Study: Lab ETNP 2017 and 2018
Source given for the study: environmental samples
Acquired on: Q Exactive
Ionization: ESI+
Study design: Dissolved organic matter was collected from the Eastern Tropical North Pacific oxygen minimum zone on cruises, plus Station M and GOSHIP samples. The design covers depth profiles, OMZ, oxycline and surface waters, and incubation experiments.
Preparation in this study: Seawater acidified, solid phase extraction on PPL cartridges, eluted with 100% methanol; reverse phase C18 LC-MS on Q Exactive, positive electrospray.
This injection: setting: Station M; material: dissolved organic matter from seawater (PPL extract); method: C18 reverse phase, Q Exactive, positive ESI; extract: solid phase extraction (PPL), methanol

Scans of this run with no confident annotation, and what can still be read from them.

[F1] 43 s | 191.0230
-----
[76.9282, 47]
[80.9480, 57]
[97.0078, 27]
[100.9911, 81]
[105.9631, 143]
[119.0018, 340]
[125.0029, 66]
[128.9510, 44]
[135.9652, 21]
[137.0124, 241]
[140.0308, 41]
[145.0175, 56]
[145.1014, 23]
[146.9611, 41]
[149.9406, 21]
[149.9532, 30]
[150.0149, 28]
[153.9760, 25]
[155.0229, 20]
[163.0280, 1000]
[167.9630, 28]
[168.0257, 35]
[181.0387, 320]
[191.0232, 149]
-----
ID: Reads as metal adduct ion. (p = 0.63)

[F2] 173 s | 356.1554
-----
[75.0444, 118] [C3H7O2+]
[83.0494, 89] [C5H7O+]
[99.0442, 194] [C5H7O2+]
[101.0235, 209] [C4H5O3+]
[111.0443, 632] [C6H7O2+]
[127.0398, 87] [C6H7O3+]
[129.0548, 96] [C6H9O3+]
[133.0499, 236] [C5H9O4+]
[138.0311, 96]
[139.0392, 1000] [C7H7O3+]
[153.0550, 115] [C8H9O3+]
[157.0498, 305] [C7H9O4+]
[167.0342, 711] [C8H7O4+]
[169.0498, 120] [C8H9O4+]
[171.0657, 242] [C8H11O4+]
[181.0502, 466] [C9H9O4+]
[199.0604, 862]
[213.0760, 536] [C10H13O5+]
[225.0403, 227] [C10H9O6+]
[232.0975, 88]
[250.1072, 104]
[257.0655, 327] [C11H13O7+ loss of C2H13NO3]
[271.0816, 714] [C12H15O7+ loss of CH11NO3]
[278.1037, 90]
[292.0854, 115]
[292.1179, 102]
[303.1220, 137]
[310.1308, 92]
[320.1143, 137]
[320.1500, 94]
[321.1005, 162]
[321.1359, 98]
[338.0888, 113]
[338.1242, 161]
[338.1606, 127]
[339.1117, 201]
-----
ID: Ion formula probably C13H26NO10+. Another ion of the same compound would help confirm this. (p = 0.61)

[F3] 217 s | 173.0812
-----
[79.0546, 162] [C6H7+ loss of C2H6O4]
[85.0650, 884] [C5H9O+ loss of C3H4O3]
[95.0493, 442] [C6H7O+ loss of C2H6O3]
[97.0078, 22]
[99.0034, 120]
[109.0651, 23]
[113.0599, 593] [C6H9O2+ loss of C2H4O2]
[122.0195, 632]
[123.0443, 930] [C7H7O2+ loss of CH6O2]
[127.0756, 659] [C7H11O2+ loss of CH2O2]
[132.0039, 141]
[141.0549, 158] [C7H9O3+ loss of CH4O]
[150.0145, 1000]
[155.0706, 78] [C8H11O3+ loss of H2O]
[159.0655, 154] [C7H11O4+ loss of CH2]
[173.0810, 78] [C8H13O4+ (precursor)]
-----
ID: C8H13O4+; most likely C8H12O4 as [M+H]+. No structure assigned. (p = 0.85)

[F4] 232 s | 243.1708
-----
[86.0371, 19]
[86.0966, 91] [C5H12N+]
[109.0653, 34] [C7H9O+]
[109.1016, 26] [C8H13+]
[111.0444, 21] [C6H7O2+]
[119.0857, 23] [C9H11+]
[123.0448, 31] [C7H7O2+]
[123.0810, 19] [C8H11O+]
[125.0601, 21] [C7H9O2+]
[137.0599, 41]
[139.0390, 24]
[145.1017, 27] [C11H13+ loss of CH10N2O3]
[146.1179, 242] [C7H16NO2+ loss of C5H7NO]
[151.0762, 40] [C9H11O2+ loss of C3H12N2O]
[155.0713, 48] [C8H11O3+ loss of C4H12N2]
[165.0557, 60]
[165.0912, 49] [C10H13O2+ loss of C2H10N2O]
[169.1023, 26]
[179.1068, 28] [C11H15O2+ loss of CH8N2O]
[183.0660, 57]
[183.0914, 42]
[183.1178, 27]
[183.1501, 61] [C10H19N2O+ loss of C2H4O2]
[193.0501, 42]
[200.0562, 29]
[211.0614, 32]
[211.1428, 27]
[225.1102, 24]
[243.1713, 1000] [C12H23N2O3+ (precursor)]
-----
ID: C12H23N2O3+; most likely C12H22N2O3 as [M+H]+. No structure assigned. (p = 0.71)

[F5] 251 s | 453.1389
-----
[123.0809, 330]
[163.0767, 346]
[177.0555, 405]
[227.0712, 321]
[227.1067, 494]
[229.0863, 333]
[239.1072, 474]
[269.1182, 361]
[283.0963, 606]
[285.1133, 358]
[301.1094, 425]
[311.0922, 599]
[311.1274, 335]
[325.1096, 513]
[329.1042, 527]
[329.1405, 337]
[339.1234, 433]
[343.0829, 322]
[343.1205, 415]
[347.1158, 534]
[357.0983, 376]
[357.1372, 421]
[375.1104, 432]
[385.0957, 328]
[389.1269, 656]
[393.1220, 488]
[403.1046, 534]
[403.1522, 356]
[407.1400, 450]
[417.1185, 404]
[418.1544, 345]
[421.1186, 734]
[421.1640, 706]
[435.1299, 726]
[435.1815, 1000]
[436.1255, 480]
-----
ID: Ion formula probably C21H25O11+.

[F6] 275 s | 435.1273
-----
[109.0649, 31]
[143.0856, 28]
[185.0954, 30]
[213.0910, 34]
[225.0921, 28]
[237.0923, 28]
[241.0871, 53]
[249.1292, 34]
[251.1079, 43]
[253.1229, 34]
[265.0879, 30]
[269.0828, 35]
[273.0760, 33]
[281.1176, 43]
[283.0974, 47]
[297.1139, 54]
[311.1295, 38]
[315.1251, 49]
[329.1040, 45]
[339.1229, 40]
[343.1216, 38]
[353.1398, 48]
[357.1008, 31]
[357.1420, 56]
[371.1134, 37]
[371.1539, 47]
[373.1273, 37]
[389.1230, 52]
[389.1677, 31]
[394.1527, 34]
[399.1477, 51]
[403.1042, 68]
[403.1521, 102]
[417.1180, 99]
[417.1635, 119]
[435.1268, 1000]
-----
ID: Ion formula probably C19H24NaO10+.

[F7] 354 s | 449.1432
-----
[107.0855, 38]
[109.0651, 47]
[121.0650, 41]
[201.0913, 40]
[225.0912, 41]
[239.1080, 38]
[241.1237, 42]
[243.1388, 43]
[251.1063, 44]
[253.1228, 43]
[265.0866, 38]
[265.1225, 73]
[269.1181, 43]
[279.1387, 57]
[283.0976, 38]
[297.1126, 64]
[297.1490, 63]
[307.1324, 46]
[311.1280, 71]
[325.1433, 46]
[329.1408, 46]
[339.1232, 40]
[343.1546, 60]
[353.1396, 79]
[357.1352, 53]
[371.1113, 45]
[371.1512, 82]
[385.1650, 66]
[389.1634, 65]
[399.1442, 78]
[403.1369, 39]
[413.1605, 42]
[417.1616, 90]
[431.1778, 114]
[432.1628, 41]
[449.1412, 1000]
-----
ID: Ion formula probably C20H26NaO10+. Another ion of the same compound would help confirm this.

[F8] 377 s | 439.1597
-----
[199.1123, 121] [C14H15O+]
[201.0915, 119] [C13H13O2+]
[213.0915, 152] [C14H13O2+]
[215.1073, 141] [C14H15O2+]
[227.1060, 119] [C15H15O2+]
[231.1018, 130] [C14H15O3+]
[237.0912, 107] [C16H13O2+]
[241.0869, 115] [C15H13O3+]
[255.1021, 148] [C16H15O3+]
[259.0972, 132] [C15H15O4+]
[269.1176, 119] [C17H17O3+]
[271.1340, 107] [C17H19O3+]
[273.1131, 131] [C16H17O4+]
[283.1338, 163] [C18H19O3+]
[287.1275, 155] [C17H19O4+]
[297.1118, 107] [C18H17O4+]
[297.1494, 139] [C19H21O3+]
[301.1081, 184] [C17H17O5+]
[301.1445, 169] [C18H21O4+]
[311.1273, 109] [C19H19O4+]
[315.1225, 177] [C18H19O5+]
[315.1595, 127] [C19H23O4+]
[319.1179, 118] [C17H19O6+]
[329.1029, 108] [C18H17O6+]
[329.1395, 119] [C19H21O5+]
[333.1339, 106] [C18H21O6+]
[343.1174, 184] [C19H19O6+ loss of C2H8O4]
[343.1547, 138] [C20H23O5+ loss of CH4O5]
[347.1490, 132] [C19H23O6+ loss of C2H4O4]
[361.1265, 165]
[371.1491, 152]
[389.1225, 118] [C20H21O8+ loss of CH6O2]
[407.1352, 157] [C20H23O9+ loss of CH4O]
[421.1467, 191]
[422.1878, 118]
[439.1583, 1000] [C21H27O10+ (precursor)]
-----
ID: Ion formula probably C21H27O10+. (p = 0.58)

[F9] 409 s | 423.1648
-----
[173.0968, 71] [C12H13O+]
[201.0914, 73] [C13H13O2+]
[211.1121, 70] [C15H15O+]
[215.1074, 89] [C14H15O2+]
[225.0919, 82] [C15H13O2+]
[225.1283, 76] [C16H17O+]
[227.1072, 86] [C15H15O2+]
[229.1228, 82] [C15H17O2+]
[239.1075, 91] [C16H15O2+]
[243.1016, 93] [C15H15O3+]
[253.1236, 78] [C17H17O2+]
[257.1179, 83] [C16H17O3+]
[267.1028, 77]
[267.1385, 79] [C18H19O2+]
[271.0963, 78] [C16H15O4+]
[271.1330, 98] [C17H19O3+]
[285.1135, 124] [C17H17O4+]
[285.1489, 81] [C18H21O3+]
[299.1291, 107] [C18H19O4+]
[299.1656, 72] [C19H23O3+]
[303.1229, 70] [C17H19O5+]
[313.1075, 72] [C18H17O5+]
[313.1442, 84] [C19H21O4+]
[317.1399, 95] [C18H21O5+]
[327.1228, 79] [C19H19O5+ loss of C2H8O4]
[327.1603, 107] [C20H23O4+ loss of CH4O5]
[331.1556, 88] [C19H23O5+ loss of C2H4O4]
[345.1339, 133] [C19H21O6+ loss of C2H6O3]
[345.1716, 103]
[359.1512, 76]
[363.1448, 70] [C19H23O7+ loss of C2H4O2]
[373.1669, 85]
[391.1353, 151]
[405.1478, 117]
[405.1954, 74]
[423.1646, 1000] [C21H27O9+ (precursor)]
-----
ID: C21H27O9+; most likely C21H26O9 as [M+H]+. No structure assigned. (p = 0.84)

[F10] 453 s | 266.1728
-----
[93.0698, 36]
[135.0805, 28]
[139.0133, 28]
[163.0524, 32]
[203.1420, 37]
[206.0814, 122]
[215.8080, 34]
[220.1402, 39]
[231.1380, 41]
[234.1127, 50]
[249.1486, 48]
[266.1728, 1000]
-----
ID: Ion formula probably C13H25NNaO3+. Another ion of the same compound would help confirm this.

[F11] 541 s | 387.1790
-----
[85.0652, 35] [C5H9O+]
[88.8642, 33]
[95.0497, 47] [C6H7O+]
[119.0858, 40] [C9H11+]
[125.0603, 30] [C7H9O2+]
[140.9382, 30]
[147.1176, 43] [C11H15+]
[149.0954, 41] [C10H13O+]
[171.0800, 33] [C12H11O+]
[197.1324, 39] [C15H17+]
[205.0870, 38] [C12H13O3+]
[207.1154, 38]
[213.1287, 67]
[217.1230, 36] [C14H17O2+]
[221.1336, 38] [C17H17+]
[223.1481, 37] [C17H19+]
[225.1278, 65] [C16H17O+]
[237.1637, 39] [C18H21+]
[239.1079, 36]
[241.1577, 37]
[253.1230, 49] [C17H17O2+]
[267.1380, 84] [C18H19O2+]
[281.1522, 45] [C17H22NaO2+]
[283.1348, 33]
[295.1683, 69] [C18H24NaO2+ loss of C2H4O4]
[309.1483, 67] [C20H21O3+ loss of H7NaO3]
[309.1825, 39] [C19H26NaO2+ loss of CH2O4]
[313.1423, 42] [C17H22NaO4+ loss of C3H6O2]
[323.2005, 32]
[327.1595, 66] [C20H23O4+ loss of H5NaO2]
[341.1735, 41] [C19H26NaO4+ loss of CH2O2]
[355.1540, 45]
[369.1692, 46]
[369.2097, 49]
[387.1785, 1000] [C20H28NaO6+ (precursor)]
-----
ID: Ion formula probably C20H28NaO6+. Another ion of the same compound would help confirm this. (p = 0.65)

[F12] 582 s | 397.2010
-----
[83.0495, 32]
[91.0545, 33]
[95.0856, 38]
[107.0856, 37]
[109.0650, 31]
[109.1012, 27]
[111.0445, 29]
[119.0857, 1000] [C9H11+]
[123.0805, 30]
[133.0654, 27]
[135.0808, 33]
[157.1011, 38]
[159.1175, 44] [C12H15+]
[171.0811, 32]
[171.1164, 32]
[173.0960, 49] [C12H13O+]
[177.0909, 28]
[199.1125, 37]
[203.1070, 27]
[213.1285, 34]
[229.1215, 32]
[231.1382, 51] [C15H19O2+]
[259.1335, 28]
[269.1185, 31]
[269.1533, 39]
[270.1559, 32]
[273.1136, 35]
[287.1664, 26]
[302.1823, 37]
[319.1578, 33]
[323.1879, 30]
[347.1885, 33]
[348.1901, 45]
[379.1385, 27]
[379.3153, 203]
[380.2146, 32]
-----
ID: Ion formula probably C24H29O5+. (p = 0.57)

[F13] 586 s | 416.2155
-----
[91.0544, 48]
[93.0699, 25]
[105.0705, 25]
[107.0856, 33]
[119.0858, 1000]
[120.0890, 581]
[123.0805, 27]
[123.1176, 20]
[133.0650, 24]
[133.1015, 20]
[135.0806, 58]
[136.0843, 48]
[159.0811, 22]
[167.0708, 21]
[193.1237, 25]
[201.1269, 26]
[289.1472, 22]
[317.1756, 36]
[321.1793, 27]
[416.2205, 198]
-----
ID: Likely Eplerenone, COC(=O)C1CC2=CC(=O)CCC2(C)C23OC2CC2(C)C(CCC24CCC(=O)O4)C13 (C24H30O6, [M+H]+). What was isolated is the M+1 isotope of that ion. (p = 0.73)

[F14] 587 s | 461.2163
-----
[81.0701, 33] [C6H9+]
[95.0858, 32] [C7H11+]
[101.0987, 27]
[119.0861, 184] [C9H11+]
[120.0892, 100]
[121.1015, 38] [C9H13+]
[133.1010, 31] [C10H13+]
[135.0805, 35] [C9H11O+]
[159.0806, 32] [C11H11O+]
[165.0915, 36] [C10H13O2+]
[171.1183, 34]
[173.1740, 29]
[195.1018, 30] [C11H15O3+]
[199.1125, 36] [C14H15O+]
[201.0903, 29] [C13H13O2+]
[227.1459, 29]
[249.1648, 34] [C19H21+]
[281.1555, 33]
[337.1422, 48]
[351.1953, 41] [C23H27O3+]
[369.1678, 36]
[369.2093, 35]
[383.1839, 38]
[411.2213, 47]
[461.2193, 1000] [C25H33O8+ (precursor)]
-----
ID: Ion formula probably C25H33O8+. A better scan would help confirm this. (p = 0.68)

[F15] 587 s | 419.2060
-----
[95.0857, 80] [C7H11+]
[119.0858, 52] [C9H11+]
[131.0857, 64] [C10H11+]
[145.1015, 70] [C11H13+]
[153.0903, 47] [C9H13O2+]
[157.1012, 50] [C12H13+]
[191.1062, 56] [C12H15O2+]
[205.0863, 47] [C12H13O3+]
[221.1342, 47]
[225.1280, 63] [C16H17O+]
[239.1440, 67] [C17H19O+]
[241.1223, 48] [C16H17O2+]
[249.1277, 50]
[253.1241, 61]
[257.1147, 50]
[267.1388, 78] [C18H19O2+]
[271.1689, 50] [C18H23O2+]
[281.1541, 91] [C19H21O2+]
[285.1496, 82] [C18H21O3+]
[295.1702, 67] [C20H23O2+]
[299.1628, 77]
[309.1499, 91] [C20H21O3+]
[313.1444, 56] [C19H21O4+]
[313.1790, 49]
[323.1647, 64] [C21H23O3+ loss of C2H8O4]
[323.2018, 48] [C22H27O2+ loss of CH4O5]
[327.1603, 98] [C20H23O4+ loss of C3H8O3]
[341.1756, 94] [C21H25O4+ loss of C2H6O3]
[345.1715, 87]
[359.1856, 77] [C21H27O5+ loss of C2H4O2]
[369.1701, 84] [C22H25O5+ loss of CH6O2]
[369.2101, 50]
[373.2023, 58] [C22H29O5+ loss of CH2O2]
[387.1792, 174]
[401.2358, 74]
[419.2083, 1000] [C23H31O7+ (precursor)]
-----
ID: Ion formula probably C23H31O7+. A better scan would help confirm this. (p = 0.88)

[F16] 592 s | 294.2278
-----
[87.0443, 539] [C4H7O2+]
[115.1119, 546] [C7H15O+]
[117.0913, 151] [C6H13O2+]
[157.1012, 329] [C12H13+]
[159.1172, 60] [C12H15+]
[173.1539, 315] [C10H21O2+]
[185.0960, 179]
[199.1482, 49]
[203.1067, 77]
[217.1228, 1000]
[217.1578, 42]
[245.1163, 92]
[245.1540, 78]
[249.2054, 54] [C13H29O4+ loss of CH3NO]
[253.1190, 40]
[253.1427, 59]
[262.1806, 45]
[263.1276, 70]
[276.1672, 34]
[277.1440, 64]
[277.1779, 46]
-----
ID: C14H32NO5+; most likely C14H28O5 as [M+NH4]+. No structure assigned. A better scan would help confirm this. (p = 0.91)
